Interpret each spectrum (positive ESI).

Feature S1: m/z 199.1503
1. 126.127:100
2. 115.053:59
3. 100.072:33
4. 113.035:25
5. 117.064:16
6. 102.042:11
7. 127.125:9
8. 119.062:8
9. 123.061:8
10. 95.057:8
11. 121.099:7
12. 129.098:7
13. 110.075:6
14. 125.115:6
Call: Unknown. RT = 461 s

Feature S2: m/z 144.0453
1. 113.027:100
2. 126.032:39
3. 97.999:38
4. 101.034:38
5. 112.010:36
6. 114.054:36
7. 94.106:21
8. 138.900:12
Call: No annotation. RT = 490 s

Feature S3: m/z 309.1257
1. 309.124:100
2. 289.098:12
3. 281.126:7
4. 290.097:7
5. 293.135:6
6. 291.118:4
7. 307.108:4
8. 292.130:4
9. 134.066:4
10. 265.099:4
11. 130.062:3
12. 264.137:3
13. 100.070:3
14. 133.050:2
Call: No annotation. RT = 479 s

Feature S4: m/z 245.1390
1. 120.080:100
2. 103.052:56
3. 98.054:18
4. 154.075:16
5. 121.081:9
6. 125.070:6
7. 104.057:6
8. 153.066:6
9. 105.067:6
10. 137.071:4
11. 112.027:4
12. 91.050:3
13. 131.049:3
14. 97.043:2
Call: Precursor loses C3H9NO2 to 154.075. By mass alone: 120.080 C8H10N+. RT = 500 s

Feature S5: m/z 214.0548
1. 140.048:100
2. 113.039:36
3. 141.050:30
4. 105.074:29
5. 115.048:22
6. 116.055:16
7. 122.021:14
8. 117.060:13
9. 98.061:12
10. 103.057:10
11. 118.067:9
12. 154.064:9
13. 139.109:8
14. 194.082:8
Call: Unknown. RT = 457 s

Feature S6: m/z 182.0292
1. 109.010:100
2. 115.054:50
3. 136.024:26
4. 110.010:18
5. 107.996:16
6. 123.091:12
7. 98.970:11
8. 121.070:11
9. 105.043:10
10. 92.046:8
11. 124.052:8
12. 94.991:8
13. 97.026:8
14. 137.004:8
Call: By mass alone: 105.043 C6H5N2+. RT = 462 s

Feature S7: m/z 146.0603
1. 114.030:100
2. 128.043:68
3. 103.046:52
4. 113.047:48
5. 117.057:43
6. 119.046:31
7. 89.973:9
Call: Ion formula probably C9H8NO+. Some main peaks are unassigned, so the spectrum may be mixed. RT = 455 s

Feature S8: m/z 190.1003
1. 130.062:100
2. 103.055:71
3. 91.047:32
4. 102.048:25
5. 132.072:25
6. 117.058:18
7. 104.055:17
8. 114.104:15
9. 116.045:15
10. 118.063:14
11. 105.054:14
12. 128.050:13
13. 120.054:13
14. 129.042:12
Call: No annotation. RT = 471 s

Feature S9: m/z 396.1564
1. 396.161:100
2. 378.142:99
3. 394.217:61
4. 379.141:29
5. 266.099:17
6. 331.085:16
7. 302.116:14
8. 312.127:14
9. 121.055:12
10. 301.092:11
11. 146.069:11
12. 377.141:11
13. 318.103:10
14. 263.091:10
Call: Precursor loses H2O to 378.142. RT = 493 s

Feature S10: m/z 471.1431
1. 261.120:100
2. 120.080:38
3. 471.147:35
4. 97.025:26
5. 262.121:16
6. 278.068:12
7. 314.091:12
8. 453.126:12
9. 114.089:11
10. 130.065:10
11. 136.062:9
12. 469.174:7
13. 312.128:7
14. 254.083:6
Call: By mass alone: 130.065 C9H8N+, 120.080 C8H10N+. RT = 451 s

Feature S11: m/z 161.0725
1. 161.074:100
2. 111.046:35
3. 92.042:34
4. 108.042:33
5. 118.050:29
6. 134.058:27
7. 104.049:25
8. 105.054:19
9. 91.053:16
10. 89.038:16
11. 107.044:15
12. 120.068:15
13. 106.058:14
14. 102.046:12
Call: By mass alone: 104.049 C7H6N+. RT = 462 s

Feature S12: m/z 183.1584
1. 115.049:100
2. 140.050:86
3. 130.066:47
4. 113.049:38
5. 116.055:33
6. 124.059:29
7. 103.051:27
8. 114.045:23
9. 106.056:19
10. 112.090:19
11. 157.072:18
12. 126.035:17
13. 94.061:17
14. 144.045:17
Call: Not annotated. RT = 448 s

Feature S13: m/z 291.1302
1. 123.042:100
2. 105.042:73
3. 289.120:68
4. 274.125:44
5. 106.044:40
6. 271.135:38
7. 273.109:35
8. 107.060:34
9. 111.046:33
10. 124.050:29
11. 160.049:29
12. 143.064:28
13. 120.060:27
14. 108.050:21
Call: By mass alone: 107.060 C6H7N2+. RT = 481 s

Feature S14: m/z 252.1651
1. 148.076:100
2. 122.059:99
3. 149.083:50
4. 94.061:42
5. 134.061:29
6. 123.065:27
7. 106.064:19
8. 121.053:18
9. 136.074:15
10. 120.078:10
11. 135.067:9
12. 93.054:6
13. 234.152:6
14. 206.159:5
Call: Unassigned. RT = 501 s

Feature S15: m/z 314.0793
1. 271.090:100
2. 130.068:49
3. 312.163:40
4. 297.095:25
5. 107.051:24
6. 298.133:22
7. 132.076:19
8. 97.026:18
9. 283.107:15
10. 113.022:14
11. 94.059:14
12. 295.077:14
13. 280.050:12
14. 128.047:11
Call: By mass alone: 113.022 C5H5O3+. RT = 499 s

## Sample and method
Organism or sample type: Bacteria (unidentified marine isolate)
Instrument: micrOTOF-Q II
Insecticidal activity class: C
Extract: ethyl acetate
Method: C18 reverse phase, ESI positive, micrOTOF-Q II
Setting: cnidarian-associated
Material: bacterial culture extract
Medium: A1 liquid medium
Title: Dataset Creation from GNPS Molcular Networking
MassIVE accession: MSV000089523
